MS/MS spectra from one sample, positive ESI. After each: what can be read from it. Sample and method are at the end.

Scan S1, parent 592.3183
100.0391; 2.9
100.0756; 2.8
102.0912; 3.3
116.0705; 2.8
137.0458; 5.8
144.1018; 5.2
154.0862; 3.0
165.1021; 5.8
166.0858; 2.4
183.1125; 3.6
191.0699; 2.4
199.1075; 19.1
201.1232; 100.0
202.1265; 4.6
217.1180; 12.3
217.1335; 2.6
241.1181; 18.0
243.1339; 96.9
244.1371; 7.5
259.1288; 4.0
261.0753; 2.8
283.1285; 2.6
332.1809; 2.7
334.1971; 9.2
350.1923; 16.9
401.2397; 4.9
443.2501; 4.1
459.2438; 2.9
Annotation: By mass alone: 165.1021 C9H13N2O+, 144.1018 C7H14NO2+, 137.0458 C5H5N4O+. Candidate ion formulas, none certain: C25H46N5O11+ (93% of fragment height). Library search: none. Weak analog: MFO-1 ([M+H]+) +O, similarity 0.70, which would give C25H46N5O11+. Retention time: 2.6 min.

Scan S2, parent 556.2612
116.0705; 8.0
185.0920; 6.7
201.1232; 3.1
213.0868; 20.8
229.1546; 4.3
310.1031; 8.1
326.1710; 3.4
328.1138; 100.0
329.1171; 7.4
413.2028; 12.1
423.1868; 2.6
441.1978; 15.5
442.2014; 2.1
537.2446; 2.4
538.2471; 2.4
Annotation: By mass alone: 116.0705 C5H10NO2+. No formula scored well. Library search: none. Retention time: 2.4 min.

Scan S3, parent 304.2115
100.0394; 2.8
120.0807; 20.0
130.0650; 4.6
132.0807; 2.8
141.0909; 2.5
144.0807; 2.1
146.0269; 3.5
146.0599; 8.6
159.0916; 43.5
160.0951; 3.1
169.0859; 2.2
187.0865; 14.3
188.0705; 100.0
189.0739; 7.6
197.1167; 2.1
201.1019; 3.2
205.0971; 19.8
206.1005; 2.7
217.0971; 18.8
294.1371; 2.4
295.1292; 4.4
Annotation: Tentative composition C15H30NO5+. Another ion of the same compound would help confirm this. Much of the strong signal is not assigned to this ion. Retention time: 2.7 min.

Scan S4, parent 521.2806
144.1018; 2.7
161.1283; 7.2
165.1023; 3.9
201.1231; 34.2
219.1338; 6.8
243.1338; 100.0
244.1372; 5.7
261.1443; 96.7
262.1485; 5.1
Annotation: Tentative composition C22H41N4O10+. Class: Carboxylic acids and derivatives. Another ion of the same compound would help confirm this. Confidence 0.85. Retention time: 1.4 min.
Annotated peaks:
- 161.1283 C7H17N2O2+
- 201.1231 C9H17N2O3+
- 219.1338 C9H19N2O4+
- 243.1338 C11H19N2O4+
- 261.1443 C11H21N2O5+

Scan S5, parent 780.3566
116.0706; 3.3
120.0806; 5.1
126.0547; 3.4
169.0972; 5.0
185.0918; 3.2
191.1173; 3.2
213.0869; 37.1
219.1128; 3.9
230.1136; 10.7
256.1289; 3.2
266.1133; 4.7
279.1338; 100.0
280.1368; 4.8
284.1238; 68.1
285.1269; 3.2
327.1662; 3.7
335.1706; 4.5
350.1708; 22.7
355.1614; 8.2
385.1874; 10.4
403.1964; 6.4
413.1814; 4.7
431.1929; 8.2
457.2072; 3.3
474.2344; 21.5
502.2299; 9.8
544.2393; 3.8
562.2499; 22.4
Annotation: By mass alone: 169.0972 C8H13N2O2+, 120.0806 C8H10N+. No formula scored well. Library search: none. Retention time: 2.7 min.

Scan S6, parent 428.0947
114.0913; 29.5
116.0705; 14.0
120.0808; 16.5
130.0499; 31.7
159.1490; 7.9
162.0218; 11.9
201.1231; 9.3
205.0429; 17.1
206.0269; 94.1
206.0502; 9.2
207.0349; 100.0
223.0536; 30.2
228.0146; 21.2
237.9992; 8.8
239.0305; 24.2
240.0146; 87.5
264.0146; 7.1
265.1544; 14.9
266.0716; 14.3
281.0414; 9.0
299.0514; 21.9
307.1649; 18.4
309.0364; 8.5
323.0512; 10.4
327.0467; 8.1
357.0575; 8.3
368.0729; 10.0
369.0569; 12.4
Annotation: Precursor loses C5H7NO3 to 299.0514. By mass alone: 159.1490 C8H19N2O+, 130.0499 C5H8NO3+, 120.0808 C8H10N+, 116.0705 C5H10NO2+, 114.0913 C6H12NO+. Candidate ion formulas, none certain: C17H22N3O6S2+ (96% of fragment height). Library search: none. Retention time: 2.4 min.

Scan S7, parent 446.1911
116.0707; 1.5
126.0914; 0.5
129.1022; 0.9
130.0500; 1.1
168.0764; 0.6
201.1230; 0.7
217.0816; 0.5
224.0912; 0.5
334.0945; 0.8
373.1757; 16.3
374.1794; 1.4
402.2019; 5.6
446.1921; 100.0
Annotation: Precursor loses CO2 to 402.2019. Candidate ion formulas, none certain: C22H28N3O7+ (92% of fragment height). The first would be C22H27N3O7 as [M+H]+. If C22H28N3O7+: main product ions: 402.2019 C21H28N3O5+, 373.1757 C20H25N2O5+, 201.1230 C9H17N2O3+, 130.0500 C5H8NO3+, 129.1022 C6H13N2O+, 116.0707 C5H10NO2+. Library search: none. Retention time: 2.0 min.

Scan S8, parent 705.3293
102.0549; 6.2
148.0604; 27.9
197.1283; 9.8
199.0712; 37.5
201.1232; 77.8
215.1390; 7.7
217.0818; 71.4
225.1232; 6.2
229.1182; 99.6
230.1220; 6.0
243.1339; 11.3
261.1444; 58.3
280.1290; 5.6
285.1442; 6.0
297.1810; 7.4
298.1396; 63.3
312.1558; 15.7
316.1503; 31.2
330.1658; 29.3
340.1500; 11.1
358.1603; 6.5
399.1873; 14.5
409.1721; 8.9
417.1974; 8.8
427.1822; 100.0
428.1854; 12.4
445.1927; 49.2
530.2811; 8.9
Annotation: By mass alone: 148.0604 C5H10NO4+, 102.0549 C4H8NO2+. No formula scored well. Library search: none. Retention time: 2.5 min.

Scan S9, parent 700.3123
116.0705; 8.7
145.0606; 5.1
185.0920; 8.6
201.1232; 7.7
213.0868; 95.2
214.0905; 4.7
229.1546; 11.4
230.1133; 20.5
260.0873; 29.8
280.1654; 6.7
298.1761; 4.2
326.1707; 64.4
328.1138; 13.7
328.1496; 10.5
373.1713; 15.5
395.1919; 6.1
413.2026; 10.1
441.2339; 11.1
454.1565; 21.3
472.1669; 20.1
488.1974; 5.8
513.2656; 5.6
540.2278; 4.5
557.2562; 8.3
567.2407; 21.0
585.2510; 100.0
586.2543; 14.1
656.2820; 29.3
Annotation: By mass alone: 145.0606 C5H9N2O3+, 116.0705 C5H10NO2+. Candidate ion formulas, none certain: C39H41F3N5O4+ (100% of fragment height). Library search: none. Retention time: 2.3 min.

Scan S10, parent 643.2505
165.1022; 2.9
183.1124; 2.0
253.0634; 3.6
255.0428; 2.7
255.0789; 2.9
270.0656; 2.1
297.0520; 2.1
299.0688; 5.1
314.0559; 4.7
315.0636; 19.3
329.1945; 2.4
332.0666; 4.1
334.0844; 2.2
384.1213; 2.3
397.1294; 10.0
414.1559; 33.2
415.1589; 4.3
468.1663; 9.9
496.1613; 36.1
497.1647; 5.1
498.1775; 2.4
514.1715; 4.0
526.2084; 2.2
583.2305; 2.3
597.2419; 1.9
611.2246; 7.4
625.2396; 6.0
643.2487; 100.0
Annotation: Precursor loses H2O to 625.2396, CH4O to 611.2246. By mass alone: 165.1022 C9H13N2O+. Candidate ion formulas, none certain: C33H35N6O8+ (96% of fragment height). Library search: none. Retention time: 2.7 min.

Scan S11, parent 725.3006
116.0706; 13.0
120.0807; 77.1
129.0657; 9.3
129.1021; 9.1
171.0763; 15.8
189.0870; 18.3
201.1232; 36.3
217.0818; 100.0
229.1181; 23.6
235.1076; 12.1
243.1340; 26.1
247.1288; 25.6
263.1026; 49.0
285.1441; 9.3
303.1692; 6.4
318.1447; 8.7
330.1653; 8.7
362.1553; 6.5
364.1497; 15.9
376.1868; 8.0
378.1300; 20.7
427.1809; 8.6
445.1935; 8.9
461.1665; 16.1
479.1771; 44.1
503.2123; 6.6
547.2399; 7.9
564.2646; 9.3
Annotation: By mass alone: 171.0763 C7H11N2O3+, 129.1021 C6H13N2O+, 129.0657 C5H9N2O2+, 120.0807 C8H10N+, 116.0706 C5H10NO2+. No formula scored well. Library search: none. Retention time: 2.8 min.

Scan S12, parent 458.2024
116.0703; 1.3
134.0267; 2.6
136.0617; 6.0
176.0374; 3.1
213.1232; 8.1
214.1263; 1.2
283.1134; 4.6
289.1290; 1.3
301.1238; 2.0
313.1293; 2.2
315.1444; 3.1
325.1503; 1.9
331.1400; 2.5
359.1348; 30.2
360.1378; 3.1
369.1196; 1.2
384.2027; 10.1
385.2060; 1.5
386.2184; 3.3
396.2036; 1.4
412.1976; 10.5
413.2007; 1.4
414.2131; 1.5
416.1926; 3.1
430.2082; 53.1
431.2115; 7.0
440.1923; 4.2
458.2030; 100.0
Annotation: Likely formula C22H27N5O6 ([M+H]+, ion C22H28N5O6+). Confidence 0.86. Retention time: 1.4 min.
Annotated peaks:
- 136.0617 C5H6N5+
- 213.1232 C10H17N2O3+
- 313.1293 C16H17N4O3+
- 315.1444 C16H19N4O3+
- 331.1400 C16H19N4O4+
- 359.1348 C17H19N4O5+ (loss of C5H9NO)
- 384.2027 C20H26N5O3+ (loss of C2H2O3)
- 386.2184 C20H28N5O3+ (loss of C2O3)
- 412.1976 C21H26N5O4+ (loss of CH2O2)
- 416.1926 C20H26N5O5+ (loss of C2H2O)
- 430.2082 C21H28N5O5+ (loss of CO)
- 440.1923 C22H26N5O5+ (loss of H2O)
- 458.2030 precursor

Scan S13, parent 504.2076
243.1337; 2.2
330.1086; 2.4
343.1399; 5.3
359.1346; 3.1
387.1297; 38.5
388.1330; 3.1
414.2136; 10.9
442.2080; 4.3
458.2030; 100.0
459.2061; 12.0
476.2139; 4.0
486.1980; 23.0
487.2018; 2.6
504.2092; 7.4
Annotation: Precursor loses H2O to 486.1980, CH2O2 to 458.2030. No formula scored well. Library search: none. Retention time: 1.5 min.

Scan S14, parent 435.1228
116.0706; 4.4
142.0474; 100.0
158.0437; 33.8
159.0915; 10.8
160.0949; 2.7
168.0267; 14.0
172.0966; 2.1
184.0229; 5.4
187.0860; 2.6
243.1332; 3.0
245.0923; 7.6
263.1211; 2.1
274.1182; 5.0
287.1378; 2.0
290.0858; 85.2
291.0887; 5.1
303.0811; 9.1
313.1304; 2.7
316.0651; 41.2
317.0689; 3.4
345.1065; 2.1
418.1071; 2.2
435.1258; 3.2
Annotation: Likely N6-Threonylcarbamoyladenosine, CC(O)C(NC(=O)Nc1ncnc2c1ncn2C1OC(CO)C(O)C1O)C(=O)O (C15H20N6O8, [M+Na]+). Class: Purine nucleosides. Confidence 0.77. Retention time: 1.8 min.
Ranked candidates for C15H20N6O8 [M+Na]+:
- N6-Threonylcarbamoyladenosine, CC(O)C(NC(=O)Nc1ncnc2c1ncn2C1OC(CO)C(O)C1O)C(=O)O (0.77)
- other (0.23)
Annotated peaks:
- 116.0706 C5H10NO2+
- 142.0474 C4H9NNaO3+
- 159.0915 C10H11N2+
- 168.0267 C5H7NNaO4+
- 245.0923 C13H13N2O3+
- 274.1182 C14H16N3O3+
- 303.0811 C10H12N6NaO4+
- 316.0651 C11H11N5NaO5+
- 435.1258 precursor

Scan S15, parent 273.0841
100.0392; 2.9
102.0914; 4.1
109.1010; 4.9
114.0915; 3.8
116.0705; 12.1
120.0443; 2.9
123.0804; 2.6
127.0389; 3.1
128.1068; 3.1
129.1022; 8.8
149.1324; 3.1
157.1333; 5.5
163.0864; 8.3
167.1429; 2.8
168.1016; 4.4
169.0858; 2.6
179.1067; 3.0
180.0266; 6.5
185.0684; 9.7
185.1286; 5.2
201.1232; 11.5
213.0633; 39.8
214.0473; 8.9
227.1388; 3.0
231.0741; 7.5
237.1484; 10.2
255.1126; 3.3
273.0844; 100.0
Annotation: Tentative composition C12H14N2NaO4+. Confidence 0.57. Retention time: 2.4 min.
Annotated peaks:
- 100.0392 C4H6NO2+
- 109.1010 C8H13+
- 114.0915 C6H12NO+
- 116.0705 C5H10NO2+
- 120.0443 C7H6NO+
- 127.0389 C6H7O3+
- 163.0864 C9H11N2O+
- 168.1016 C9H14NO2+
- 169.0858 C9H13O3+
- 180.0266 C6H7NNaO4+ (loss of C6H7N)
- 185.0684 C9H10N2NaO+ (loss of C3H4O3)
- 213.0633 C10H10N2NaO2+ (loss of C2H4O2)
- 214.0473 C10H9NNaO3+ (loss of C2H5NO)
- 231.0741 C10H12N2NaO3+ (loss of C2H2O)
- 273.0844 precursor

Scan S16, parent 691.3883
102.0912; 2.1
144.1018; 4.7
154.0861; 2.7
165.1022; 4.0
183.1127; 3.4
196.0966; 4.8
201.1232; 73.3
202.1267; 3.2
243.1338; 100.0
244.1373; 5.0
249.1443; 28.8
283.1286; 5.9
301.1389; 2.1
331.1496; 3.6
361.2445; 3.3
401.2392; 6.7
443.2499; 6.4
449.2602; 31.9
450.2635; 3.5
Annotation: Likely formula C30H54N6O12 ([M+H]+, ion C30H55N6O12+). Confidence 0.71. Retention time: 2.8 min.
Annotated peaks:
- 144.1018 C7H14NO2+
- 165.1022 C9H13N2O+
- 196.0966 C10H14NO3+
- 201.1232 C9H17N2O3+
- 243.1338 C11H19N2O4+
- 249.1443 C10H21N2O5+
- 283.1286 C13H19N2O5+
- 449.2602 C19H37N4O8+

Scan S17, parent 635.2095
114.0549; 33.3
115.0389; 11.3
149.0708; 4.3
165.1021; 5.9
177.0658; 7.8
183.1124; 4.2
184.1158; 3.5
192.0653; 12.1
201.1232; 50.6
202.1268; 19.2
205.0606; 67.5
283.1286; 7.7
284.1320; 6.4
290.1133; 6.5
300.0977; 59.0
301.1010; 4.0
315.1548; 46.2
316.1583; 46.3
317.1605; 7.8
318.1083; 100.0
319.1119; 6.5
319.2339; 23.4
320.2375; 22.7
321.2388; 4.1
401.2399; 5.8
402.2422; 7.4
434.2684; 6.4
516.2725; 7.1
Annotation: Possibly a dimer of the ion at 318.1083. By mass alone: 165.1021 C9H13N2O+, 115.0389 C5H7O3+, 114.0549 C5H8NO2+. No formula scored well. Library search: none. Retention time: 2.6 min.

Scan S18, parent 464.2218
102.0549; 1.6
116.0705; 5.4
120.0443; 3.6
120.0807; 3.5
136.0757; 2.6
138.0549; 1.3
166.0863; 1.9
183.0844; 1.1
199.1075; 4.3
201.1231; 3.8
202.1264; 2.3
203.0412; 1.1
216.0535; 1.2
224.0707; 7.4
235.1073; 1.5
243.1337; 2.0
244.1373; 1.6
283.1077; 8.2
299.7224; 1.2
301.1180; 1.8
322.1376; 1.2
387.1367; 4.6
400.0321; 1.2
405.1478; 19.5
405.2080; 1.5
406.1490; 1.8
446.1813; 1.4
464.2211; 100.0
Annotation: Precursor loses C3H9N to 405.1478. By mass alone: 166.0863 C9H12NO2+, 138.0549 C7H8NO2+, 136.0757 C8H10NO+, 120.0807 C8H10N+, 116.0705 C5H10NO2+, 102.0549 C4H8NO2+. No formula scored well. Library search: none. Retention time: 2.7 min.

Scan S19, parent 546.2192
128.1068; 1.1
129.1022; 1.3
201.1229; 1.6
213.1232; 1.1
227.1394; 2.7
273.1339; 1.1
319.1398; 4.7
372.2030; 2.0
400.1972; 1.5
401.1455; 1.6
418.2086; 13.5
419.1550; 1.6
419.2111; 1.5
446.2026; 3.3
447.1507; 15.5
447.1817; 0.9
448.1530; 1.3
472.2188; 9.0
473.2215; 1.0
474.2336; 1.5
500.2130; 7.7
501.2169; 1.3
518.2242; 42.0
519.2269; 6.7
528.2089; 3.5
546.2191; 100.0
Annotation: Precursor loses CO to 518.2242, CH2O2 to 500.2130, C2H2O3 to 472.2188. No formula scored well. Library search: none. Retention time: 1.9 min.

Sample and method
Source: Streptomyces sp.
MS platform: Q Exactive
This injection: material: culture extract; time: 14 days; medium: ISP-2 agar; method: C18 reversed phase, positive mode DDA, Q Exactive; extract: methanol
Project: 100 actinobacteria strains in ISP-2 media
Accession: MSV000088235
